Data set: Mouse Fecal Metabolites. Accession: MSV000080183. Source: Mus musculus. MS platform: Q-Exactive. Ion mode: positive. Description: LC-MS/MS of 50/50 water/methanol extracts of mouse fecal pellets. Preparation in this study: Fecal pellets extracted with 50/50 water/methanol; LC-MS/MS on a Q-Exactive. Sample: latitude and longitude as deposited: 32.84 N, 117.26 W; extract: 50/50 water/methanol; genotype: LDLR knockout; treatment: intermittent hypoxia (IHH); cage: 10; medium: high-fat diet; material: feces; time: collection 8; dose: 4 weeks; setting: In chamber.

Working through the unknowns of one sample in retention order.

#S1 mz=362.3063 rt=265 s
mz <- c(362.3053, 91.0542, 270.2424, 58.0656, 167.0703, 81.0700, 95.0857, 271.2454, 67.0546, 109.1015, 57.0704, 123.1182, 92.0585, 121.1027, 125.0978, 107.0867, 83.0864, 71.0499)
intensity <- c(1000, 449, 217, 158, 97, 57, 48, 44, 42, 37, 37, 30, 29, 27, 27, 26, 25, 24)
ann <- c("C23H40NO2+ precursor", "C7H7+", "C16H32NO2+ (C7H8 lost)", "C3H8N+", NA, "C6H9+", "C7H11+", NA, "C5H7+", "C8H13+", "C4H9+", NA, NA, NA, NA, NA, "C6H11+", "C4H7O+")
[M]+ of C23H40NO2; probably C[N+](C)(CCCCCCCCCCCCCC(=O)O)Cc1ccccc1 or a near isomer.
Ranked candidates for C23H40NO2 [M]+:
- C[N+](C)(CCCCCCCCCCCCCC(=O)O)Cc1ccccc1 0.71
- other 0.29

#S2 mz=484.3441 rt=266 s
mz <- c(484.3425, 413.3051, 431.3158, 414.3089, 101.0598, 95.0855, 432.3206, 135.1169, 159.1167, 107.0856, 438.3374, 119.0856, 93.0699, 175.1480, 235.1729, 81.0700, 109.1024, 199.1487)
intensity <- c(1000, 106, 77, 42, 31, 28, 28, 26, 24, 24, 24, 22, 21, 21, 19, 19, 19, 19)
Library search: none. No formula scored well. Mass differences fit CH2O2 to 438.3374. By mass alone: 159.1167 C12H15+, 135.1169 C10H15+, 119.0856 C9H11+, 107.0856 C8H11+, 95.0855 C7H11+, 93.0699 C7H9+, 81.0700 C6H9+.

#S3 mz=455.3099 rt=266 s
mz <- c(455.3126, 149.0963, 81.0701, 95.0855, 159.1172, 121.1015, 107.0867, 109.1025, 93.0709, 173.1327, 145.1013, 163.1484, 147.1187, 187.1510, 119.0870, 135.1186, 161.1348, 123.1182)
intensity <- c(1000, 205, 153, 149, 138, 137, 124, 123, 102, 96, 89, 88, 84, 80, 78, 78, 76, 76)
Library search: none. No formula scored well. By mass alone: 173.1327 C13H17+, 163.1484 C12H19+, 159.1172 C12H15+, 145.1013 C11H13+, 121.1015 C9H13+, 95.0855 C7H11+, 93.0709 C7H9+, 81.0701 C6H9+.

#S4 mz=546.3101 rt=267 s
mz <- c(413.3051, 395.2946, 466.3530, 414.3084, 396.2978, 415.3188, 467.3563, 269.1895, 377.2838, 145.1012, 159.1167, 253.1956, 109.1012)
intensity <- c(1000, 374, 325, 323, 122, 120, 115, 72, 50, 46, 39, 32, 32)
Tentative composition C27H48NO8S+. A better scan would help confirm this.

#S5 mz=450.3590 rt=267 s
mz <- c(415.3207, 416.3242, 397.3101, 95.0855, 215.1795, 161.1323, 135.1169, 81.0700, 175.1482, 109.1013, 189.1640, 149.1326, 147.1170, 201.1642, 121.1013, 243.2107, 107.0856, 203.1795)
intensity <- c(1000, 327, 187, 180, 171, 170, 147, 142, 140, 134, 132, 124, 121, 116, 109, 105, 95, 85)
ann <- c("C27H43O3+ (H2O + NH3 lost)", NA, "C27H41O2+ (2 H2O + NH3 lost)", "C7H11+", "C16H23+", "C12H17+", "C10H15+", "C6H9+", "C13H19+", "C8H13+", "C14H21+", "C11H17+", "C11H15+", "C15H21+", "C9H13+", "C18H27+", "C8H11+", "C15H23+")
C27H48NO4+; most likely C27H44O4 as [M+NH4]+. No structure assigned.

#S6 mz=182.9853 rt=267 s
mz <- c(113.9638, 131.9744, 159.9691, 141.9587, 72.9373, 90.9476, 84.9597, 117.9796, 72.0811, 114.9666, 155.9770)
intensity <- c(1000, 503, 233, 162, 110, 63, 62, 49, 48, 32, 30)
Reads as inorganic or metal-containing ion.

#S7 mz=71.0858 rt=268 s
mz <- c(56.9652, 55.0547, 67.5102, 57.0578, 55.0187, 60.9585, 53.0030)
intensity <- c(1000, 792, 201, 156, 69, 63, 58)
Composition C5H11+; not identified further. Much of the strong signal is not assigned to this ion.

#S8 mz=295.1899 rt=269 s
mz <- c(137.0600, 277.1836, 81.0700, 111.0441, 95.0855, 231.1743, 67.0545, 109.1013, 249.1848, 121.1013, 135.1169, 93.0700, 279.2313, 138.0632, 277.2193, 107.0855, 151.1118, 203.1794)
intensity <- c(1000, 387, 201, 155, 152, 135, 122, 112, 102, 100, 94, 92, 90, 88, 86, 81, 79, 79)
ann <- c("C8H9O2+ (C9H18O2 lost)", NA, "C6H9+", "C6H7O2+ (C11H20O2 lost)", "C7H11+", "C16H23O+ (CH2O2 + H2O lost)", "C5H7+", "C8H13+ (C9H14O4 lost)", "C16H25O2+ (CH2O2 lost)", "C9H13+ (C8H14O4 lost)", "C10H15+ (C7H12O4 lost)", "C7H9+", NA, NA, NA, "C8H11+ (C9H16O4 lost)", "C10H15O+ (C7H12O3 lost)", "C15H23+ (C2H4O4 lost)")
C17H27O4+; most likely C17H26O4 as [M+H]+. No structure assigned.

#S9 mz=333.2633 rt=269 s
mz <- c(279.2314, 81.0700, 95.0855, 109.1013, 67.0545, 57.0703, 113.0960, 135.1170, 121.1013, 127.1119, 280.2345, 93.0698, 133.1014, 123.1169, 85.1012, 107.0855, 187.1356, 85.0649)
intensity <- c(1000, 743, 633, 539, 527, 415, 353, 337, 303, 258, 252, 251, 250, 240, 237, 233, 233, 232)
ann <- c("C18H31O2+ (3 H2O lost)", "C6H9+", "C7H11+", "C8H13+", "C5H7+", "C4H9+", "C7H13O+", "C10H15+ (C8H22O5 lost)", "C9H13+", "C8H15O+", NA, "C7H9+", "C10H13+", "C9H15+", "C6H13+", "C8H11+", NA, "C5H9O+")
C18H37O5+; most likely C18H36O5 as [M+H]+. No structure assigned. Likely class: Fatty Acyls.
Ranked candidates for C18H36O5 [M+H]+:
- 9,11,12-trihydroxyoctadecanoic acid, CCCCCCC(O)C(O)CC(O)CCCCCCCC(=O)O 0.09
- 10,11,12-trihydroxyoctadecanoic acid, CCCCCCC(O)C(O)C(O)CCCCCCCCC(=O)O 0.06
- 9,10,12-trihydroxyoctadecanoic acid, CCCCCCC(O)CC(O)C(O)CCCCCCCC(=O)O 0.05
- other 0.80

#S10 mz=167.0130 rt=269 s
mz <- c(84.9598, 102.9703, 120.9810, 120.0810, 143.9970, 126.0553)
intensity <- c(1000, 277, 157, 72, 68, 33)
Reads as inorganic or metal-containing ion.

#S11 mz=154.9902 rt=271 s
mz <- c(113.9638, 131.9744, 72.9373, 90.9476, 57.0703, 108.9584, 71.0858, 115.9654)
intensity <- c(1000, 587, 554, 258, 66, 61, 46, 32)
Reads as inorganic or metal-containing ion.

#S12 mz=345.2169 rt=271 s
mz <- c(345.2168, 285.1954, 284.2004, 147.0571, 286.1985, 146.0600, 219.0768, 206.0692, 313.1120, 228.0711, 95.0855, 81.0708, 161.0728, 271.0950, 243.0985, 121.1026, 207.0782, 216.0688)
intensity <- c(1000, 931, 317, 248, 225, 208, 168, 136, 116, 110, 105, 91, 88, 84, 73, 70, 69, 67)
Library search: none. Formula candidates: C20H29N2O3+ (46% of fragment height). Mass differences fit C2H4O2 to 285.1954. By mass alone: 95.0855 C7H11+, 81.0708 C6H9+.

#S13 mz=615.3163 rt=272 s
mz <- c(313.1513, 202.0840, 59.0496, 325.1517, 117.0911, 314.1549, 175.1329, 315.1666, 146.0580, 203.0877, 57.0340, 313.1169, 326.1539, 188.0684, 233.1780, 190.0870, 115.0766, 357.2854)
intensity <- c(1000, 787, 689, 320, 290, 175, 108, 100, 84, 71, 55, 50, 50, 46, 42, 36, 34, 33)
ann <- c(NA, "C10H13NNaO2+", "C3H7O+", NA, "C6H13O2+", NA, "C9H19O3+", NA, "C7H9NNaO+", NA, "C3H5O+", NA, NA, "C9H11NNaO2+", NA, NA, NA, NA)
Tentatively Urobilinogen, CCC1=C(C)C(Cc2[nH]c(Cc3[nH]c(CC4NC(=O)C(C)=C4CC)c(C)c3CCC(=O)O)c(CCC(=O)O)c2C)NC1=O (C33H44N4O6, [M+Na]+).
Ranked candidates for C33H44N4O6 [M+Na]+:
- Urobilinogen, CCC1=C(C)C(Cc2[nH]c(Cc3[nH]c(CC4NC(=O)C(C)=C4CC)c(C)c3CCC(=O)O)c(CCC(=O)O)c2C)NC1=O 0.53
- CCC1=C(C)C(Cc2[nH]c(Cc3[nH]c(CC4NC(=O)C(CC)=C4C)c(C)c3CCC(=O)O)c(CCC(=O)O)c2C)NC1=O 0.16
- other 0.31

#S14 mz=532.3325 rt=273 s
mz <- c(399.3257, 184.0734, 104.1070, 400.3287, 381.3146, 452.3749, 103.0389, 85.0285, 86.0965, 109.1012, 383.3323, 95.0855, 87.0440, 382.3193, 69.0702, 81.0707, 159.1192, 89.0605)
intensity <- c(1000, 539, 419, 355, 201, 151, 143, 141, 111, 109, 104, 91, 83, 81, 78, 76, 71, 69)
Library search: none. No formula scored well. Mass differences fit SO3 to 452.3749. By mass alone: 109.1012 C8H13+, 104.1070 C5H14NO+, 103.0389 C4H7O3+, 95.0855 C7H11+, 89.0605 C4H9O2+, 87.0440 C4H7O2+, 86.0965 C5H12N+, 85.0285 C4H5O2+, 81.0707 C6H9+, 69.0702 C5H9+.

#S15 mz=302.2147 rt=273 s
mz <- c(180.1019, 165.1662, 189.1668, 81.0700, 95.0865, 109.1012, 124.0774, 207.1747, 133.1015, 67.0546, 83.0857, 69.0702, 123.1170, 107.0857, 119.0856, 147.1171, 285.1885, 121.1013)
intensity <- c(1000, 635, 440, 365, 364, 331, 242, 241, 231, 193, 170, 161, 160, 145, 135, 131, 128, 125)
ann <- c(NA, NA, "C11H25S+ (C5H7NO2 lost)", "C6H9+", "C7H11+", "C8H13+ (C8H19NO2S lost)", NA, "C14H23O+ (C2H9NOS lost)", "C10H13+ (C6H19NO2S lost)", "C5H7+", "C6H11+", "C5H9+", "C9H15+ (C7H17NO2S lost)", "C8H11+ (C8H21NO2S lost)", "C9H11+ (C7H21NO2S lost)", "C11H15+ (C5H17NO2S lost)", "C16H29O2S+ (NH3 lost)", "C9H13+ (C7H19NO2S lost)")
Tentative composition C16H32NO2S+. A better scan would help confirm this.

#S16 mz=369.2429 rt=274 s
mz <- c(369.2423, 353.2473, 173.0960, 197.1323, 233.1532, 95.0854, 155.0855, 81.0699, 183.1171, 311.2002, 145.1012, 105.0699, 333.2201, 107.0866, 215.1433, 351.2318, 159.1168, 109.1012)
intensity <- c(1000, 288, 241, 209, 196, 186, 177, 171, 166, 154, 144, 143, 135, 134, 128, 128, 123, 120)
ann <- c("C24H33O3+ precursor", NA, "C12H13O+ (C12H20O2 lost)", "C15H17+ (C9H16O3 lost)", "C15H21O2+ (C9H12O lost)", "C7H11+", "C12H11+", "C6H9+", "C14H15+ (C10H18O3 lost)", "C21H27O2+ (C3H6O lost)", "C11H13+", "C8H9+", "C24H29O+ (2 H2O lost)", "C8H11+", "C15H19O+ (C9H14O2 lost)", "C24H31O2+ (H2O lost)", "C12H15+", "C8H13+")
Composition C24H33O3+; not identified further.

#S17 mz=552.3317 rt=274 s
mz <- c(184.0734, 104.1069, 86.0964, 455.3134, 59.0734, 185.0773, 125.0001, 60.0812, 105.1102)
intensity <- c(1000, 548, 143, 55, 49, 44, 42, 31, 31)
ann <- c("C5H15NO4P+", "C5H14NO+", "C5H12N+", "C22H48O7P+ (C4H3NO2 lost)", NA, NA, "C2H6O4P+", NA, NA)
A weak lead: LPC 18:2;O2, C26H50NO9P, [M+H]+.

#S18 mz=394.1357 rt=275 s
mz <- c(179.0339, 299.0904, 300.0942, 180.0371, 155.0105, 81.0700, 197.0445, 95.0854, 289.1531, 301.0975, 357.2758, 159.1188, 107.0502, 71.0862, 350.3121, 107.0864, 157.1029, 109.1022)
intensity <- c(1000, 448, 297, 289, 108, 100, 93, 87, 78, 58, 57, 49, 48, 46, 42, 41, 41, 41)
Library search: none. No formula scored well. By mass alone: 95.0854 C7H11+, 81.0700 C6H9+.

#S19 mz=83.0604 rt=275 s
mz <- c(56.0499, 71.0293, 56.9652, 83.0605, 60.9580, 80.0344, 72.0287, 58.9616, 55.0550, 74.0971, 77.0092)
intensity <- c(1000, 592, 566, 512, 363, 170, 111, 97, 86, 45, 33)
Composition C4H7N2+; not identified further. A better scan would help confirm this. Much of the strong signal is not assigned to this ion.

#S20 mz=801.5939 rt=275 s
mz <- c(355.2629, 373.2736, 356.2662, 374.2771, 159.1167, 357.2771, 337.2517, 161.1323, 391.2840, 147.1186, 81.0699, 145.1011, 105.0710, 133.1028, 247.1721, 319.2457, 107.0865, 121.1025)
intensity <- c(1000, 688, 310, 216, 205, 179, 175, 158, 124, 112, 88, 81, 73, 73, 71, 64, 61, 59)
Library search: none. No formula scored well. By mass alone: 161.1323 C12H17+, 159.1167 C12H15+, 145.1011 C11H13+, 107.0865 C8H11+, 105.0710 C8H9+, 81.0699 C6H9+.

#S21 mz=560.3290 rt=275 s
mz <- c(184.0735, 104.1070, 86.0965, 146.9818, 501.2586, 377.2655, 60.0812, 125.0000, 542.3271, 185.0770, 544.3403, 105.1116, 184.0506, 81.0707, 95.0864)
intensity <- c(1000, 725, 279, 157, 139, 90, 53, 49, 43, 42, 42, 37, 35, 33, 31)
ann <- c(NA, "C5H14NO+", "C5H12N+", "C2H5NaO4P+", "C23H43NaO8P+ (C3H9N lost)", "C21H38NaO4+ (C5H14NO4P lost)", "C3H10N+", NA, NA, NA, NA, NA, NA, NA, NA)
Tentative composition C26H52NNaO8P+. This ion alone may not settle the call.

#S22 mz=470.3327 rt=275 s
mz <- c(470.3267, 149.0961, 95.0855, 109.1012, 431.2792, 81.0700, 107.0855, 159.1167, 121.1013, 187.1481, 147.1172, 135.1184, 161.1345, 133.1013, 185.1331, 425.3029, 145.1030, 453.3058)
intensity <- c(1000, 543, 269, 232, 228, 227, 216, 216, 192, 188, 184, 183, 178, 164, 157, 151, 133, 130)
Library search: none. No formula scored well. Mass differences fit NH3 to 453.3058. By mass alone: 159.1167 C12H15+, 147.1172 C11H15+, 133.1013 C10H13+, 121.1013 C9H13+, 109.1012 C8H13+, 107.0855 C8H11+, 95.0855 C7H11+, 81.0700 C6H9+.

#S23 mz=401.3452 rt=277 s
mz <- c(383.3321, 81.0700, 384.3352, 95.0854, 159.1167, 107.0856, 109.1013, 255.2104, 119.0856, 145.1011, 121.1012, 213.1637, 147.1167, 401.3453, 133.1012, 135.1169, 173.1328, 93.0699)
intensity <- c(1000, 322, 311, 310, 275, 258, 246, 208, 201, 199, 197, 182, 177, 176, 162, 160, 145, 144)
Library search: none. No formula scored well. By mass alone: 173.1328 C13H17+, 159.1167 C12H15+, 147.1167 C11H15+, 145.1011 C11H13+, 135.1169 C10H15+, 133.1012 C10H13+, 121.1012 C9H13+, 119.0856 C9H11+, 109.1013 C8H13+, 107.0856 C8H11+, 95.0854 C7H11+, 93.0699 C7H9+, 81.0700 C6H9+.

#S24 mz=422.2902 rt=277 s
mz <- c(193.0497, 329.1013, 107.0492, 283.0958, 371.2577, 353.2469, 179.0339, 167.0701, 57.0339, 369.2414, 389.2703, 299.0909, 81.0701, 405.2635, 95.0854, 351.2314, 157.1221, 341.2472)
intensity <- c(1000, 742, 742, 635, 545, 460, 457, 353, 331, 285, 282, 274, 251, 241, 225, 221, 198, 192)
ann <- c("C10H9O4+", NA, "C7H7O+", NA, NA, NA, "C9H7O4+", "C9H11O3+", "C3H5O+", "C24H33O3+ (2 H2O + NH3 lost)", NA, NA, "C6H9+", "C24H37O5+ (NH3 lost)", "C7H11+", "C24H31O2+ (H9NO3 lost)", "C9H17O2+", "C23H33O2+ (CH7NO3 lost)")
Tentative composition C24H40NO5+.

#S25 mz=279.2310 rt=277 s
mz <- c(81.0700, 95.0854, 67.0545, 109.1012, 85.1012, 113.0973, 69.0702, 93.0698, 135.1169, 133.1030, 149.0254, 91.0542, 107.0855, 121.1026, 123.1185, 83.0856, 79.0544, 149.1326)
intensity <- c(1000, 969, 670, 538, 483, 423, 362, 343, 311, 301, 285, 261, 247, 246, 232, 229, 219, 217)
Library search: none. Formula candidates: C18H31O2+ (77% of fragment height). By mass alone: 149.1326 C11H17+, 135.1169 C10H15+, 109.1012 C8H13+, 107.0855 C8H11+, 95.0854 C7H11+, 93.0698 C7H9+, 91.0542 C7H7+, 85.1012 C6H13+, 83.0856 C6H11+, 81.0700 C6H9+, 79.0544 C6H7+, 69.0702 C5H9+, 67.0545 C5H7+.
